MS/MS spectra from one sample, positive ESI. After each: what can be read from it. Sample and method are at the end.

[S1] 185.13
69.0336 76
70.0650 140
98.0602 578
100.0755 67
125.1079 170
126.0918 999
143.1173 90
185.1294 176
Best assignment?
Low-mass fragments fit 126.0918 C7H12NO+, 100.0755 C5H10NO+, 98.0602 C5H8NO+, 70.0650 C4H8N+, 69.0336 C4H5O+. RT = 264 s

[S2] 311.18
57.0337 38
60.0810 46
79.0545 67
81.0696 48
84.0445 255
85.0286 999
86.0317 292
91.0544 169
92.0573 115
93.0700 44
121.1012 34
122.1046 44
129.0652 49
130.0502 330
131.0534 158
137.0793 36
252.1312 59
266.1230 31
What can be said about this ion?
Low-mass fragments fit 91.0544 C7H7+, 85.0286 C4H5O2+, 84.0445 C4H6NO+, 79.0545 C6H7+. Commonly read as 91.0544 (benzyl or tropylium), 85.0286 (the acylcarnitine marker), 84.0445 (glutamate or glutamine fragment), though other structures fit. RT = 264 s

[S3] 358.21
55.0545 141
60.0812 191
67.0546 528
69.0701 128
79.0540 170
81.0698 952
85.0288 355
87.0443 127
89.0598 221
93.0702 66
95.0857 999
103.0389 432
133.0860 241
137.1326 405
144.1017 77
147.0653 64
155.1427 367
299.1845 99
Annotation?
Low-mass fragments fit 155.1427 C10H19O+, 147.0653 C6H11O4+, 144.1017 C7H14NO2+, 137.1326 C10H17+, 133.0860 C6H13O3+, 103.0389 C4H7O3+, 95.0857 C7H11+, 93.0702 C7H9+, 89.0598 C4H9O2+, 87.0443 C4H7O2+, 85.0288 C4H5O2+, 81.0698 C6H9+, 79.0540 C6H7+, 69.0701 C5H9+, 67.0546 C5H7+, 60.0812 C3H10N+, 55.0545 C4H7+. Commonly read as 133.0860 (polyethylene glycol unit), 89.0598 (polyethylene glycol unit), 85.0288 (the acylcarnitine marker), though other structures fit. RT = 264 s

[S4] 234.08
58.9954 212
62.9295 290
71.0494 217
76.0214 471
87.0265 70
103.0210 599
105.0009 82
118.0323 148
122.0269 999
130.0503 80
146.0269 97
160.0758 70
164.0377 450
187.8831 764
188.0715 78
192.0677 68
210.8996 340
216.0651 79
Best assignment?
Low-mass fragments fit 130.0503 C5H8NO3+, 71.0494 C4H7O+. RT = 265 s

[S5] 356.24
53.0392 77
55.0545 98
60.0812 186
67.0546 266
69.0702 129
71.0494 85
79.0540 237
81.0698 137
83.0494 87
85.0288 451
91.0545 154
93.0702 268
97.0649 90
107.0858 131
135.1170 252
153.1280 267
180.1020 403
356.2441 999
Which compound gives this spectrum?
Low-mass fragments fit 135.1170 C10H15+, 107.0858 C8H11+, 97.0649 C6H9O+, 93.0702 C7H9+, 91.0545 C7H7+, 85.0288 C4H5O2+, 83.0494 C5H7O+, 81.0698 C6H9+, 79.0540 C6H7+, 71.0494 C4H7O+, 69.0702 C5H9+, 67.0546 C5H7+, 60.0812 C3H10N+, 55.0545 C4H7+. Commonly read as 91.0545 (benzyl or tropylium), 85.0288 (the acylcarnitine marker), though other structures fit. RT = 265 s

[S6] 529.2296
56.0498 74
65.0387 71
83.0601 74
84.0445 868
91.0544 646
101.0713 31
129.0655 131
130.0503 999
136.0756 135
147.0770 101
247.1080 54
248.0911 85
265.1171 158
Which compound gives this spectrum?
Low-mass fragments fit 136.0756 C8H10NO+, 130.0503 C5H8NO3+, 129.0655 C5H9N2O2+, 91.0544 C7H7+, 84.0445 C4H6NO+, 83.0601 C4H7N2+, 65.0387 C5H5+, 56.0498 C3H6N+. Commonly read as 91.0544 (benzyl or tropylium), 84.0445 (glutamate or glutamine fragment), though other structures fit. RT = 265 s

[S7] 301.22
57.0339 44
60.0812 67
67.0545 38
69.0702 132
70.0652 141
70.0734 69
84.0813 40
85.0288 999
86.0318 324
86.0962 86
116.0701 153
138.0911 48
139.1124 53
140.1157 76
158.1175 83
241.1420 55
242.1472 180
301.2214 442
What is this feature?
Best ion formula, uncertain: C16H30NO4+. What was isolated is the M+1 isotope of that ion. Estimated probability 0.76. RT = 265 s

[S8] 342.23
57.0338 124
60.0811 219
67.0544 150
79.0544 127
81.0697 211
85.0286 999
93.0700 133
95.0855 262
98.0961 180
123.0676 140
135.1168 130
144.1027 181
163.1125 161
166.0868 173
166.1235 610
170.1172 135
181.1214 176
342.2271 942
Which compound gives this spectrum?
Low-mass fragments fit 135.1168 C10H15+, 98.0961 C6H12N+, 95.0855 C7H11+, 93.0700 C7H9+, 85.0286 C4H5O2+, 81.0697 C6H9+, 79.0544 C6H7+, 67.0544 C5H7+, 60.0811 C3H10N+, 57.0338 C3H5O+. Commonly read as 85.0286 (the acylcarnitine marker), though other structures fit. RT = 265 s

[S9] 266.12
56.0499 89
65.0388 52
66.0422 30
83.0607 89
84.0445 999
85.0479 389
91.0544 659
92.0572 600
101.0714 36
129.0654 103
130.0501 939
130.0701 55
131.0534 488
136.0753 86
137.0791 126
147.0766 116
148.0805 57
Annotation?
Low-mass fragments fit 136.0753 C8H10NO+, 129.0654 C5H9N2O2+, 91.0544 C7H7+, 84.0445 C4H6NO+, 65.0388 C5H5+, 56.0499 C3H6N+. Commonly read as 91.0544 (benzyl or tropylium), 84.0445 (glutamate or glutamine fragment), though other structures fit. RT = 265 s

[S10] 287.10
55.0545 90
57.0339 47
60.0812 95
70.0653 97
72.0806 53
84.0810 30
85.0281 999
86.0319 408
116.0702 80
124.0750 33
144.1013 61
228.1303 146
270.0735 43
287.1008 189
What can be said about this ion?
Low-mass fragments fit 116.0702 C5H10NO2+, 85.0281 C4H5O2+, 72.0806 C4H10N+, 70.0653 C4H8N+, 60.0812 C3H10N+, 55.0545 C4H7+. Commonly read as 85.0281 (the acylcarnitine marker), though other structures fit. RT = 265 s

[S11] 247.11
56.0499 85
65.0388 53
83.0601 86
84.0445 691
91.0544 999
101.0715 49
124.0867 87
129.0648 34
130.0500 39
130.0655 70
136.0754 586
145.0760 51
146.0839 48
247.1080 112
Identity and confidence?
Low-mass fragments fit 130.0655 C9H8N+, 91.0544 C7H7+, 84.0445 C4H6NO+, 83.0601 C4H7N2+, 65.0388 C5H5+, 56.0499 C3H6N+. Commonly read as 91.0544 (benzyl or tropylium), 84.0445 (glutamate or glutamine fragment), though other structures fit. RT = 265 s

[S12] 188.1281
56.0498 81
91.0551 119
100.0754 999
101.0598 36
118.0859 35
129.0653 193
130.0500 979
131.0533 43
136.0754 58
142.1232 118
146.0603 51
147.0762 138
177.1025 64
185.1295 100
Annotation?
Low-mass fragments fit 130.0500 C5H8NO3+, 100.0754 C5H10NO+, 56.0498 C3H6N+. RT = 266 s

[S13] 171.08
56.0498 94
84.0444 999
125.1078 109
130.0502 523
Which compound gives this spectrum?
Unassigned. RT = 266 s

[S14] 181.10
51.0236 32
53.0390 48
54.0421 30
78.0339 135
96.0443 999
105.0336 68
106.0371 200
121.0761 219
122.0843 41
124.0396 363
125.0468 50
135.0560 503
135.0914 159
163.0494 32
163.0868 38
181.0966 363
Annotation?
Unassigned. RT = 266 s

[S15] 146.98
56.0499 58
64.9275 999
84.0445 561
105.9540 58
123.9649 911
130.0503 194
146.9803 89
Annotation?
Unassigned. RT = 266 s

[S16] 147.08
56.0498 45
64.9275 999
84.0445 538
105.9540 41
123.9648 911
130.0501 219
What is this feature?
No annotation. RT = 266 s

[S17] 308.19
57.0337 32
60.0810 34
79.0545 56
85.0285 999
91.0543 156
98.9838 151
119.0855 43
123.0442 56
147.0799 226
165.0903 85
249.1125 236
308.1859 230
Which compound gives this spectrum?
Low-mass fragments fit 91.0543 C7H7+, 85.0285 C4H5O2+, 79.0545 C6H7+. Commonly read as 91.0543 (benzyl or tropylium), 85.0285 (the acylcarnitine marker), though other structures fit. RT = 267 s

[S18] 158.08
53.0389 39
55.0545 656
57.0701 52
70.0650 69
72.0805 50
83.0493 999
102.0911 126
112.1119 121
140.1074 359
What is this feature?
Low-mass fragments fit 102.0911 C5H12NO+, 83.0493 C5H7O+, 70.0650 C4H8N+, 57.0701 C4H9+, 55.0545 C4H7+. RT = 268 s

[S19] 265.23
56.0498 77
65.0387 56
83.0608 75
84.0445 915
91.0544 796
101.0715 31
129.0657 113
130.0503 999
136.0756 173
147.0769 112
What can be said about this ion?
Low-mass fragments fit 65.0387 C5H5+, 56.0498 C3H6N+. RT = 268 s

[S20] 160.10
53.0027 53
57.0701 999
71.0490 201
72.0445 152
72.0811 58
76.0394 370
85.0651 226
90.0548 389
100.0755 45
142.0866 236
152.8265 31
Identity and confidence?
No annotation. RT = 268 s

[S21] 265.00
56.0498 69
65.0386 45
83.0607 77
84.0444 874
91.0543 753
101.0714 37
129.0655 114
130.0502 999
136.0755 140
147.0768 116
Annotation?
Low-mass fragments fit 56.0498 C3H6N+. RT = 269 s

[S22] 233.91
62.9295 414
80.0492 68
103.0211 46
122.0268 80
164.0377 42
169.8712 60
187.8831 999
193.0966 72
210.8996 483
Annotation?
Reads as inorganic or metal-containing ion. Estimated probability 0.80. RT = 269 s

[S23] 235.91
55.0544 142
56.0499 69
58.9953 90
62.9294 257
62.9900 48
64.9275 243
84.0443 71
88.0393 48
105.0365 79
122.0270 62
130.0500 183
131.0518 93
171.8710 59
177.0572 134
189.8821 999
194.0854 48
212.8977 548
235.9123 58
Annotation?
Reads as inorganic or metal-containing ion. A better scan would help confirm this. Estimated probability 0.78. RT = 269 s

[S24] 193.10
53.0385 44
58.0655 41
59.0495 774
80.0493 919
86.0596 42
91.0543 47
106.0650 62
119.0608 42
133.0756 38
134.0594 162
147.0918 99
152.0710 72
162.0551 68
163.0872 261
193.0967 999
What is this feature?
Low-mass fragments fit 91.0543 C7H7+, 59.0495 C3H7O+. RT = 269 s

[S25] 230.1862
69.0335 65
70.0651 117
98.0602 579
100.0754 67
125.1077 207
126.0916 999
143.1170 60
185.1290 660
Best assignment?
Low-mass fragments fit 126.0916 C7H12NO+, 125.1077 C7H13N2+, 100.0754 C5H10NO+, 98.0602 C5H8NO+, 70.0651 C4H8N+, 69.0335 C4H5O+. RT = 270 s

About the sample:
Organism or sample type: Homo sapiens
MS platform: Q Exactive
Preparation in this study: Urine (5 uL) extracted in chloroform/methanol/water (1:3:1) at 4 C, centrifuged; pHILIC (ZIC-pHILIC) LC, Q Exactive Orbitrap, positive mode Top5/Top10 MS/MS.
Smoking: Smoker
Method: pHILIC, Q Exactive, positive mode MS/MS
Extract: chloroform/methanol/water (1:3:1)
Material: urine
Clinical group: resistant hypertension patients
Dataset: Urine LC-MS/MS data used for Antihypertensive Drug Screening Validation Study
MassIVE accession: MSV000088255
